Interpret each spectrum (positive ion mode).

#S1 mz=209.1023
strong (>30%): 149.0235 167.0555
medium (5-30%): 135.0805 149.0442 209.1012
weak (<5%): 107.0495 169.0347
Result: Best ion formula, uncertain: C8H17O6+. The spectrum may be mixed. Eluted at 134 s.
Chance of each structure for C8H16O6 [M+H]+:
  propan-2-yl (2S,3R,4R)-2,3,4,5-tetrahydroxypentanoate, CC(C)OC(=O)C(O)C(O)C(O)CO 19%
  not listed 81%
Peak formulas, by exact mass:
  209.1012 C8H17O6+ (precursor)
  167.0555 C5H11O6+ (loss of C3H6)
  149.0442 C5H9O5+ (loss of C3H8O)

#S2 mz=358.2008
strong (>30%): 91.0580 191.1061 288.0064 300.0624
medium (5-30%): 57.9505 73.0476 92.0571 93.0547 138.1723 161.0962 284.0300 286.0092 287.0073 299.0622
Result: The ion is C21H28NO4+. Much of the strong signal is not assigned to this ion. Eluted at 134 s.

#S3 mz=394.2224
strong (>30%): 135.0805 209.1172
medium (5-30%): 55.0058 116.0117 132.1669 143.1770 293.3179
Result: Likely Bisphenol A bis(2,3-dihydroxypropyl) ether, CC(C)(c1ccc(OCC(O)CO)cc1)c1ccc(OCC(O)CO)cc1 (C21H28O6, [M+NH4]+). Eluted at 134 s.
Chance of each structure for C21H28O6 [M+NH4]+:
  Bisphenol A bis(2,3-dihydroxypropyl) ether, CC(C)(c1ccc(OCC(O)CO)cc1)c1ccc(OCC(O)CO)cc1 83%
  not listed 17%
Peak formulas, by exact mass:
  209.1172 C12H17O3+ (piece *C(C)(C)c1ccc(OCC(O)CO)cc1)
  135.0805 C9H11O+

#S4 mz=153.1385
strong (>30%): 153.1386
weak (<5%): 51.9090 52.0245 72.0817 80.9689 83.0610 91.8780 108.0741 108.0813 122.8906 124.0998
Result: Best ion formula, uncertain: C9H17N2+. Eluted at 134 s.
Chance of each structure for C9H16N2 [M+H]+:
  (2-ethyliminocyclohexylidene)methanamine, CCN=C1CCCCC1=CN 10%
  1-N,3-N-diethylcyclopenta-3,5-diene-1,3-diamine, CCNC1=CC=C(NCC)C1 8%
  1-N,3-N-diethylcyclopenta-1,3-diene-1,3-diamine, CCNC1=CCC(NCC)=C1 4%
  not listed 78%
Peak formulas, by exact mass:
  153.1386 C9H17N2+ (precursor)
  108.0813 C7H10N+ (loss of C2H7N)
  83.0610 C4H7N2+ (loss of C5H10)
  72.0817 C4H10N+ (loss of C5H7N)

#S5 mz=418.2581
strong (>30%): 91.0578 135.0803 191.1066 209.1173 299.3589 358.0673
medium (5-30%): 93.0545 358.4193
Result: C24H36NO5+; most likely C24H32O5 as [M+NH4]+. No structure assigned. Eluted at 134 s.
Chance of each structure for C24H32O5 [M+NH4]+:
  CC(C)OCC(O)COc1ccc(C(C)(C)c2ccc(OCC3CO3)cc2)cc1 (in silico) 9%
  CCCOCC(O)COc1ccc(C(C)(C)c2ccc(OCC3CO3)cc2)cc1 5%
  not listed 86%
Peak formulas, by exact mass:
  209.1173 C12H17O3+
  191.1066 C12H15O2+
  135.0803 C9H11O+
  93.0545 C3H9O3+

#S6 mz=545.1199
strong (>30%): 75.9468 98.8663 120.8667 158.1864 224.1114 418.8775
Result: Reads as inorganic or metal-containing ion. Eluted at 134 s.

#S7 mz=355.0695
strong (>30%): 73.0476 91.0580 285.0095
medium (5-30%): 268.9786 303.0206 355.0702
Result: Reads as siloxane background ion. Eluted at 135 s.

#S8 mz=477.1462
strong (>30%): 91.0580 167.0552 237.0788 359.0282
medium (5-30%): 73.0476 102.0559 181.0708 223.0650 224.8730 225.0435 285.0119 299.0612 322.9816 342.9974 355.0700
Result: Reads as siloxane background ion. Eluted at 135 s.

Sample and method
Source: Homo sapiens
Acquired on: Thermo Scientific Q Exactive Orbitrap
Study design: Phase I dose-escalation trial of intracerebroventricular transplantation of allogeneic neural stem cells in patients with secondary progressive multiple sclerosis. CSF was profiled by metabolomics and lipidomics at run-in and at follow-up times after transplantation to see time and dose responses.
Time: run-in end (before transplantation)
Treatment: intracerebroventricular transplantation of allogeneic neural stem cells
Material: cerebrospinal fluid
Method: lipidomics positive mode
Clinical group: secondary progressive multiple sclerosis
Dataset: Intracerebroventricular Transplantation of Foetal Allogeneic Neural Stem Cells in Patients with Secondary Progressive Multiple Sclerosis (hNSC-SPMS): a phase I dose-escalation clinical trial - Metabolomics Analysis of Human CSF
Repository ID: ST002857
